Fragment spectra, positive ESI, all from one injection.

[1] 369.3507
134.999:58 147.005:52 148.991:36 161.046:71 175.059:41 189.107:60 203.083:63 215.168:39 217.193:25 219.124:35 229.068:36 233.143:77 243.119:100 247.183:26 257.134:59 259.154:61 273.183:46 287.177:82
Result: Ion formula C27H45+; adduct and structure open. This scan alone may not settle the call. Some main peaks are unassigned, so the spectrum may be mixed. RT 1801 s.

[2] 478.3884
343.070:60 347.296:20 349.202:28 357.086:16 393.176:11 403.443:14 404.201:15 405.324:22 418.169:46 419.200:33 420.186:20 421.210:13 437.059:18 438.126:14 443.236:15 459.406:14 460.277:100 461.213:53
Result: Ion formula probably C29H52NO4+. Some main peaks are unassigned, so the spectrum may be mixed. RT 1807 s.

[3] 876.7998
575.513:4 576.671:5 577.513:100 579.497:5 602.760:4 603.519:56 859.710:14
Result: Ion formula C55H106NO6+; adduct and structure open. Some main peaks are unassigned, so the spectrum may be mixed. RT 1802 s.

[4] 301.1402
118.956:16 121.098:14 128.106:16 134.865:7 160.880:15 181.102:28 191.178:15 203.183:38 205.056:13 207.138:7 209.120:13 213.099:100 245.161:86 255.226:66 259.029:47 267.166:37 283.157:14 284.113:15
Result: Ion formula probably C16H22NaO4+. This scan alone may not settle the call. RT 1777 s.

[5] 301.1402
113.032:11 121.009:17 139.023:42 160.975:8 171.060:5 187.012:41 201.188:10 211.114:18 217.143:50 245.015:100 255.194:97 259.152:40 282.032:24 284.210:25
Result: Ion formula probably C16H22NaO4+. This scan alone may not settle the call. Some main peaks are unassigned, so the spectrum may be mixed. RT 1797 s.

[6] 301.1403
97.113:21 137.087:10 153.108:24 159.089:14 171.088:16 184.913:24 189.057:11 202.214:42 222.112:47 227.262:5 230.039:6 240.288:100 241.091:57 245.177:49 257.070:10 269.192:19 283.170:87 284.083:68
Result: Ion formula probably C16H22NaO4+. This scan alone may not settle the call. Some main peaks are unassigned, so the spectrum may be mixed. RT 1787 s.

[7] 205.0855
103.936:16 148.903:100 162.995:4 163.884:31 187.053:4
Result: Ion formula probably C12H13O3+. This scan alone may not settle the call. Some main peaks are unassigned, so the spectrum may be mixed. RT 1804 s.

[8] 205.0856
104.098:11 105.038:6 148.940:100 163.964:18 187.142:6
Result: Ion formula C12H13O3+; adduct and structure open. This scan alone may not settle the call. Some main peaks are unassigned, so the spectrum may be mixed. RT 1794 s.

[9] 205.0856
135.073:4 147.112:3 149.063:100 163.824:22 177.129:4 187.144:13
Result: Ion formula probably C12H13O3+. This scan alone may not settle the call. Some main peaks are unassigned, so the spectrum may be mixed. RT 1773 s.

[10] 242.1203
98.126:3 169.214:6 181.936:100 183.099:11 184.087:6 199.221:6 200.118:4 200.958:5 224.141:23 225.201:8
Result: Ion formula probably C12H20NO2S+. This scan alone may not settle the call. Some main peaks are unassigned, so the spectrum may be mixed. RT 1799 s.

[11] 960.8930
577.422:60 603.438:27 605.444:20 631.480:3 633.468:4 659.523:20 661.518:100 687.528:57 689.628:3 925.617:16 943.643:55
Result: Ion formula probably C61H118NO6+. Some main peaks are unassigned, so the spectrum may be mixed. RT 1788 s.

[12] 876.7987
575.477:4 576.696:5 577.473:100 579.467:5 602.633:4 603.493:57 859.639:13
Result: Ion formula probably C55H106NO6+. This scan alone may not settle the call. RT 1780 s.

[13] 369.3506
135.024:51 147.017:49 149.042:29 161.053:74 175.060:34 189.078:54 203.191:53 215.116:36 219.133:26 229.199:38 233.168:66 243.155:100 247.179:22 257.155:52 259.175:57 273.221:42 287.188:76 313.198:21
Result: Ion formula C27H45+; adduct and structure open. This scan alone may not settle the call. Some main peaks are unassigned, so the spectrum may be mixed. RT 1781 s.

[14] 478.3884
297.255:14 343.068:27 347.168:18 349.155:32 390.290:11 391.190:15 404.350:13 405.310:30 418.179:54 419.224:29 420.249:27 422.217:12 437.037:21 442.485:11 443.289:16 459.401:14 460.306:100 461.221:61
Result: Ion formula probably C29H52NO4+. This scan alone may not settle the call. Some main peaks are unassigned, so the spectrum may be mixed. RT 1795 s.

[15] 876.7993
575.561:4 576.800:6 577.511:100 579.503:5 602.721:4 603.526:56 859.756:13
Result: Ion formula C55H106NO6+; adduct and structure open. RT 1791 s.

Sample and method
Source: Homo sapiens
Instrument: LTQ Velos ETD
Clinical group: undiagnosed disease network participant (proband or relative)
Material: blood plasma
Method: LC-MS/MS lipidomics positive mode
Dataset: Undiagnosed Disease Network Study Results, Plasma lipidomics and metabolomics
